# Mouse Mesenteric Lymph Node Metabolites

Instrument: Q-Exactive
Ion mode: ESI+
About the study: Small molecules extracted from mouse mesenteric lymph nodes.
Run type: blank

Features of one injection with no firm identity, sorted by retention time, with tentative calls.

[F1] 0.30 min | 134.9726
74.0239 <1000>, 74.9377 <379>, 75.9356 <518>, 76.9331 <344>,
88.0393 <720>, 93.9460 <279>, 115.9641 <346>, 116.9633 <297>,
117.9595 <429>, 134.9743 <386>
Likely inorganic or metal-containing ion. Confidence 0.80.

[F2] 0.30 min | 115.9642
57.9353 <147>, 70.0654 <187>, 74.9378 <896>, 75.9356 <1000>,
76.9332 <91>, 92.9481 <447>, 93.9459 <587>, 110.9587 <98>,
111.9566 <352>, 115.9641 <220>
Likely inorganic or metal-containing ion. Confidence 0.80.

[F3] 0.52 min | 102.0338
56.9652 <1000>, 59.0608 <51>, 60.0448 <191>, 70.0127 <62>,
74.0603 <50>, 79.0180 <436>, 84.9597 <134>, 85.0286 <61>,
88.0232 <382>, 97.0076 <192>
No formula scored well. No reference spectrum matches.

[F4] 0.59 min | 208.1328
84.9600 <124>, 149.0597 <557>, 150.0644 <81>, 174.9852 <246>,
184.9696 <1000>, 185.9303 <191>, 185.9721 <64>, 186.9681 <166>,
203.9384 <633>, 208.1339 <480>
Best ion formula, uncertain: C12H18NO2+. Much of the strong signal is not assigned to this ion.

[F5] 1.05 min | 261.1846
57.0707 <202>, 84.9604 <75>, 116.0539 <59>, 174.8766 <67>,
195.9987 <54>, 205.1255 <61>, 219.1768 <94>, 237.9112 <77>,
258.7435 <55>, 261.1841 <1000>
Best ion formula, uncertain: C17H25O2+.

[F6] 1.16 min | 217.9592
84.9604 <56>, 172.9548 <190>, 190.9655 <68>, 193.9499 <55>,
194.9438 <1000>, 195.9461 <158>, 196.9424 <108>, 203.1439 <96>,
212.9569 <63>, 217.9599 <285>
Likely inorganic or metal-containing ion. Confidence 0.80.

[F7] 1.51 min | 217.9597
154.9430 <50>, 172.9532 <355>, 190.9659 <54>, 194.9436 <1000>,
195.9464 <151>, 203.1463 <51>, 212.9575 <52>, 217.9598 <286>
Likely inorganic or metal-containing ion. Confidence 0.80.

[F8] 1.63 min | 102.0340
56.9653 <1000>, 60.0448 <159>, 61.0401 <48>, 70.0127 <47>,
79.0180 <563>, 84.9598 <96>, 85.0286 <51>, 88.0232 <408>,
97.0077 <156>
No formula scored well. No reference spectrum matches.

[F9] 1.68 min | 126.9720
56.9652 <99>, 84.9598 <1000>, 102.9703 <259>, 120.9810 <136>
Likely inorganic or metal-containing ion. Confidence 0.80.

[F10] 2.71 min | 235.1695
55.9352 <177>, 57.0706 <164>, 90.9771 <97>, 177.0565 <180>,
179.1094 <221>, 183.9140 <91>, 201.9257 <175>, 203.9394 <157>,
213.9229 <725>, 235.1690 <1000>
Best ion formula, uncertain: C15H23O2+. The call may need more than this one scan. Much of the strong signal is not assigned to this ion.

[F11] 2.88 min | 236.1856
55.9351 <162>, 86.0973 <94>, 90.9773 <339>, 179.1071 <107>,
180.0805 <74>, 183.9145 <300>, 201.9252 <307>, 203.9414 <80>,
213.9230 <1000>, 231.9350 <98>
Best ion formula, uncertain: C11H26NO4+. The call may need more than this one scan. Much of the strong signal is not assigned to this ion.

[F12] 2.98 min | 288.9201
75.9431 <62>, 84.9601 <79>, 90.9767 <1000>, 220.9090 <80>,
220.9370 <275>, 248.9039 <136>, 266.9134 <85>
Likely inorganic or metal-containing ion. Confidence 0.80.

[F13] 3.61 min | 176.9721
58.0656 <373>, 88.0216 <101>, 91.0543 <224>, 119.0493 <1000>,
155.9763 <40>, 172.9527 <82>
No formula scored well. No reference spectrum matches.

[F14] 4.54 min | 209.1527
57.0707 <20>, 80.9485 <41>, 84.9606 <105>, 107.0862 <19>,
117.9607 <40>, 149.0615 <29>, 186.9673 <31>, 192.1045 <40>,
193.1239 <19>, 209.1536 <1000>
Composition C13H21O2+; not identified further. This scan alone may not settle the call.

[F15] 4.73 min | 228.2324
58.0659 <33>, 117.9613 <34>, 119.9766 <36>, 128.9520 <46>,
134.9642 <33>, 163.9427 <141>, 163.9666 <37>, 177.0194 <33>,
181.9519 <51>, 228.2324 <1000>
Likely inorganic or metal-containing ion. Confidence 0.80.

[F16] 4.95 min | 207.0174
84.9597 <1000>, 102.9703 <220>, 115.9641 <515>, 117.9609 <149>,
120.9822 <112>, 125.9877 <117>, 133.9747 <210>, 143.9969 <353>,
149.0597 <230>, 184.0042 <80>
Likely inorganic or metal-containing ion. Confidence 0.80.

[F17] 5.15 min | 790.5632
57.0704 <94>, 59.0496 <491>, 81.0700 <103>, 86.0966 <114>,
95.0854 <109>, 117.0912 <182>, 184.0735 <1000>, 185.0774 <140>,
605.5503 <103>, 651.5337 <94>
Fragments with one fitting formula: 95.0854 C7H11+, 86.0966 C5H12N+, 81.0700 C6H9+, 59.0496 C3H7O+, 57.0704 C4H9+. No formula scored well. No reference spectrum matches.

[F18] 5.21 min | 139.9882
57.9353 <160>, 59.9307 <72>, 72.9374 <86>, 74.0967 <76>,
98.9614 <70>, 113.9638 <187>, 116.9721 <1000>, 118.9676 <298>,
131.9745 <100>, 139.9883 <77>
Likely inorganic or metal-containing ion. Confidence 0.80.

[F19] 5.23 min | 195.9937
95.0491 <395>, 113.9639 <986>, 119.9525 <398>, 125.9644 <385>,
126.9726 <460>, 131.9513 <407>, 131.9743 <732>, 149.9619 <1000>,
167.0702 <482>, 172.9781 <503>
Likely inorganic or metal-containing ion. Confidence 0.80.

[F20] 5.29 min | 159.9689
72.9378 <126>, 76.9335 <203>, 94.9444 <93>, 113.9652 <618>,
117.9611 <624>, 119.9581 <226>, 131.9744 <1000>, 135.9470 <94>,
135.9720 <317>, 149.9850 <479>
Likely inorganic or metal-containing ion. Confidence 0.80.

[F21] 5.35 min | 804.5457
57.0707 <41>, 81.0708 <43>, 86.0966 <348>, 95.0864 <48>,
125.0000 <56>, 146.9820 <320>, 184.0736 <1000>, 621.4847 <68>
Best ion formula, uncertain: C44H80NNaO8P+. Likely class: Glycerophospholipids. Confidence 0.88.
Annotated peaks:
  57.0707: C4H9+
  81.0708: C6H9+
  86.0966: C5H12N+
  95.0864: C7H11+
  146.9820: C2H5NaO4P+

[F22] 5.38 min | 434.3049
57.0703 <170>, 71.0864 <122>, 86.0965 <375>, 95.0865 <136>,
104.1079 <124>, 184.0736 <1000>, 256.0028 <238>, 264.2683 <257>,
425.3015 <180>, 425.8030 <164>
Fragments with one fitting formula: 104.1079 C5H14NO+, 95.0865 C7H11+, 86.0965 C5H12N+, 71.0864 C5H11+, 57.0703 C4H9+. Formula candidates: C22H45NO5P+ (73% of fragment height). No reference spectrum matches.

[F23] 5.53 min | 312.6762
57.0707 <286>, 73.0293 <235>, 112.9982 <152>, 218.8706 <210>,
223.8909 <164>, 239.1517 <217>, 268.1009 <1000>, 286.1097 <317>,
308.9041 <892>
Fragments with one fitting formula: 73.0293 C3H5O2+, 57.0707 C4H9+. No formula scored well. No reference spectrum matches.

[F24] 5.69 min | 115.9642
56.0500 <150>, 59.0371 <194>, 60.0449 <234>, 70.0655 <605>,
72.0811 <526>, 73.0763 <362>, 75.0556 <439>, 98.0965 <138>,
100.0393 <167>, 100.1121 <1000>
No formula scored well. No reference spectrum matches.

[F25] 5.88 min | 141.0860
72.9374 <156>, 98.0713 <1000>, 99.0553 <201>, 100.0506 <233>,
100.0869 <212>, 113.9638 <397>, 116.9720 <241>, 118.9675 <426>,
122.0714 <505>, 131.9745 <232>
No formula scored well. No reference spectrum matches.

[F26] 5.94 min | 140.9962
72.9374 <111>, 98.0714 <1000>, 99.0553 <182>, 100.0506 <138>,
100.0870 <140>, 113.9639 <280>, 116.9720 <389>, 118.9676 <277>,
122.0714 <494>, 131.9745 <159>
No formula scored well. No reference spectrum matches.

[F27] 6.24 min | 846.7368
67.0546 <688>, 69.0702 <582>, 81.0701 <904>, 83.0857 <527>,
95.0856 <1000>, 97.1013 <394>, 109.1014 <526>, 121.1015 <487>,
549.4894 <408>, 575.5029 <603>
Fragments with one fitting formula: 121.1015 C9H13+, 109.1014 C8H13+, 97.1013 C7H13+, 95.0856 C7H11+, 83.0857 C6H11+, 81.0701 C6H9+, 69.0702 C5H9+, 67.0546 C5H7+. No formula scored well. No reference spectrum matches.

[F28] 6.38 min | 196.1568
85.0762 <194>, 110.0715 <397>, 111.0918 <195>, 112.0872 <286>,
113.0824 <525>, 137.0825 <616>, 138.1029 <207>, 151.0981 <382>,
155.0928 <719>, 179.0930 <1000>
Best ion formula, uncertain: C9H18N5+. Confidence 0.88.
Annotated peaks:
  85.0762: C4H9N2+
  110.0715: C5H8N3+
  111.0918: C6H11N2+
  112.0872: C5H10N3+
  113.0824: C4H9N4+
  137.0825: C6H9N4+
  138.1029: C7H12N3+
  151.0981: C7H11N4+

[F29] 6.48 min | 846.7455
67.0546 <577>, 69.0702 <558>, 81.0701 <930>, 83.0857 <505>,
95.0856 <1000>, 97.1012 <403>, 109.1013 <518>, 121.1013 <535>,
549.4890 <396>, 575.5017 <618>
Fragments with one fitting formula: 121.1013 C9H13+, 109.1013 C8H13+, 97.1012 C7H13+, 95.0856 C7H11+, 83.0857 C6H11+, 81.0701 C6H9+, 69.0702 C5H9+, 67.0546 C5H7+. No formula scored well. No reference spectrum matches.

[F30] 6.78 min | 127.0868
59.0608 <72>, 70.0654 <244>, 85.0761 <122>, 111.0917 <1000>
C6H11N2O+; most likely C6H10N2O as [M+H]+. No structure assigned.

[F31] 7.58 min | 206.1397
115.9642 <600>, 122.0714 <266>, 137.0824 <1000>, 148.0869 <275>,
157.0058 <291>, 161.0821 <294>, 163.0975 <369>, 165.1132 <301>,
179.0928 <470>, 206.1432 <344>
Best ion formula, uncertain: C10H16N5+. Confidence 0.68.
Annotated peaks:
  122.0714: C6H8N3+
  137.0824: C6H9N4+
  148.0869: C8H10N3+
  161.0821: C8H9N4+
  163.0975: C8H11N4+
  165.1132: C8H13N4+

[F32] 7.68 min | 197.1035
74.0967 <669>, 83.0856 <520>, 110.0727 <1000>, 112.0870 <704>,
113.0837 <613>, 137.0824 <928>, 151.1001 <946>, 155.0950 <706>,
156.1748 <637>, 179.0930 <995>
Best ion formula, uncertain: C8H13N4O2+. Confidence 0.72.
Annotated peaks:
  83.0856: C6H11+
  112.0870: C5H10N3+
  137.0824: C6H9N4+
  179.0930: C8H11N4O+

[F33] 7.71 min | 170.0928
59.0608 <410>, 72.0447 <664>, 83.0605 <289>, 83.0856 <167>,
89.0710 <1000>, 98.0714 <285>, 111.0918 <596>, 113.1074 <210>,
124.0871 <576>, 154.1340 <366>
Best ion formula, uncertain: C7H12N3O2+. The call may need more than this one scan. Confidence 0.82.
Annotated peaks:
  59.0608: C2H7N2+
  72.0447: C3H6NO+
  83.0605: C4H7N2+
  83.0856: C6H11+
  89.0710: C3H9N2O+
  98.0714: C4H8N3+
  111.0918: C6H11N2+
  124.0871: C6H10N3+
Possible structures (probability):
  1-Methyl-L-histidine, Cn1cnc(CC(N)C(=O)O)c1 as [M+H]+ (5%)
  3-methylhistidine, C[n+]1c[nH]cc1CC(N)C(=O)O as [M+H]+ (4%)
  2-(1H-imidazol-5-ylmethylamino)propanoic acid, CC(NCc1cnc[nH]1)C(=O)O as [M+H]+ (3%)
  not listed (88%)

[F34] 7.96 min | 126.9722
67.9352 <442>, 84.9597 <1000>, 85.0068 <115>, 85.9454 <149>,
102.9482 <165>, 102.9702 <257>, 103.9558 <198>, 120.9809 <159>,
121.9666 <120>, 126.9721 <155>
Likely inorganic or metal-containing ion. Confidence 0.80.

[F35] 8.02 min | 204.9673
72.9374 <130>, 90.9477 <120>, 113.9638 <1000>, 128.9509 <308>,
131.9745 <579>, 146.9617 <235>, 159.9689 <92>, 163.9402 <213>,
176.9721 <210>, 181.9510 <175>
Likely inorganic or metal-containing ion. Confidence 0.80.

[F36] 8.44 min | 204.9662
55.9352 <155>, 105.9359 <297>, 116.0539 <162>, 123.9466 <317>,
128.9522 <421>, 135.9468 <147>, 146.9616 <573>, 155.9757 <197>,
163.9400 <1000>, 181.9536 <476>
Likely inorganic or metal-containing ion. Confidence 0.80.
